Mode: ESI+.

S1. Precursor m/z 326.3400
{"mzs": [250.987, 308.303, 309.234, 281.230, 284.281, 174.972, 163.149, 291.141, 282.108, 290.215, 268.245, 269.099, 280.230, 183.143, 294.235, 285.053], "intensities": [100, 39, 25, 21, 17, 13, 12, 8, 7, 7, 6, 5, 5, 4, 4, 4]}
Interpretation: Ion formula probably C21H44NO+. This scan alone may not settle the call. Much of the strong signal is not assigned to this ion. tR 31.2 min.

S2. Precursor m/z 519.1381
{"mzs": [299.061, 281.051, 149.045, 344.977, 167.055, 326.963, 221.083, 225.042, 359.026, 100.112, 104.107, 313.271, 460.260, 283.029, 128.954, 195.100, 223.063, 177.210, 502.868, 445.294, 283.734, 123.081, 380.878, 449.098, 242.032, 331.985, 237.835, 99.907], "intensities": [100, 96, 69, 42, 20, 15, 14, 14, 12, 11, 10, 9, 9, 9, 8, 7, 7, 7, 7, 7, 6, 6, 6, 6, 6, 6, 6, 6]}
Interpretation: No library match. No formula scored well. Fragments with one fitting formula: 123.081 C8H11O+, 104.107 C5H14NO+, 100.112 C6H14N+. tR 31.2 min.

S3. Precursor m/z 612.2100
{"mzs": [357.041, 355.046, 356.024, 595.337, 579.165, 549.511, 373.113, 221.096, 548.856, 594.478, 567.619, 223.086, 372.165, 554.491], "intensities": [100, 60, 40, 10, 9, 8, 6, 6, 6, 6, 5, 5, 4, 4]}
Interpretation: Likely siloxane background ion. This scan alone may not settle the call. Confidence 0.93. tR 31.5 min.

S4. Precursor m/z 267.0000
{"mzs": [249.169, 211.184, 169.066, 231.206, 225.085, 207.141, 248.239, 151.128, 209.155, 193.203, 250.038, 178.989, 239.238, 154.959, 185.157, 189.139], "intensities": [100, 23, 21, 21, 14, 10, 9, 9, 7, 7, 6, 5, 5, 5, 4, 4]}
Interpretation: Likely inorganic or metal-containing ion. This scan alone may not settle the call. Confidence 0.60. tR 31.6 min.

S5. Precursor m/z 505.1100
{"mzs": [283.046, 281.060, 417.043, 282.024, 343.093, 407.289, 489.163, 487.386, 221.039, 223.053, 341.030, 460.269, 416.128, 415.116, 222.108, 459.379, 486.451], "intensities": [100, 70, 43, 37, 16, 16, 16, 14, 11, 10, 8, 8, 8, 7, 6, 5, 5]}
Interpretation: Likely siloxane background ion. This scan alone may not settle the call. Confidence 0.93. tR 31.6 min.

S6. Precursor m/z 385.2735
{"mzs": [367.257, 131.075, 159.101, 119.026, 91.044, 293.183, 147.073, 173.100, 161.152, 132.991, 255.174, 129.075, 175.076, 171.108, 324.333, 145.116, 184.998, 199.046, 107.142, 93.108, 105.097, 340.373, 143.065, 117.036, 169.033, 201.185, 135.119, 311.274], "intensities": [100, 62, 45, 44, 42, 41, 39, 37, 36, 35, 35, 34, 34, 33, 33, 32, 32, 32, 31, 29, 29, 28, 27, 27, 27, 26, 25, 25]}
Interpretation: Composition C25H37O3+; not identified further. This scan alone may not settle the call. Much of the strong signal is not assigned to this ion. tR 31.8 min.

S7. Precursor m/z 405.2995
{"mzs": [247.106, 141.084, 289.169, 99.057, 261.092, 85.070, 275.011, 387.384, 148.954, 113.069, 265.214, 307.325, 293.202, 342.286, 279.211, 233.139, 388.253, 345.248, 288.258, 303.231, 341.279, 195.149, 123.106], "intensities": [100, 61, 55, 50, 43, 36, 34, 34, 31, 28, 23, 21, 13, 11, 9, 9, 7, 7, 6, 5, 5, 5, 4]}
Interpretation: Ion formula probably C25H41O4+. This scan alone may not settle the call. Much of the strong signal is not assigned to this ion. tR 32.3 min.

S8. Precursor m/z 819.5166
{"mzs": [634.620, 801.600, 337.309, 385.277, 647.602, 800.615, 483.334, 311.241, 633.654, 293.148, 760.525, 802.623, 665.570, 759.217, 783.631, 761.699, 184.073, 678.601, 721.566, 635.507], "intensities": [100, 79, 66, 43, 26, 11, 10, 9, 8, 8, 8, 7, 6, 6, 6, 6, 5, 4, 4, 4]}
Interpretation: Ion formula probably C46H76O10P+. Much of the strong signal is not assigned to this ion. tR 32.5 min.

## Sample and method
Sample origin: Mus musculus
Instrument: LTQ Orbitrap Velos
Study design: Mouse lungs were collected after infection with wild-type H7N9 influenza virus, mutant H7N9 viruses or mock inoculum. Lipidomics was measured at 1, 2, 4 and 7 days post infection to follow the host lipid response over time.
Run details: material: lung; method: lipidomics LC-MS/MS positive mode, LTQ Orbitrap Velos; time: 7 days
Dataset: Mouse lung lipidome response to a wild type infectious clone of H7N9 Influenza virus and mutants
Tags: omics, lipidomics, H7N9
Repository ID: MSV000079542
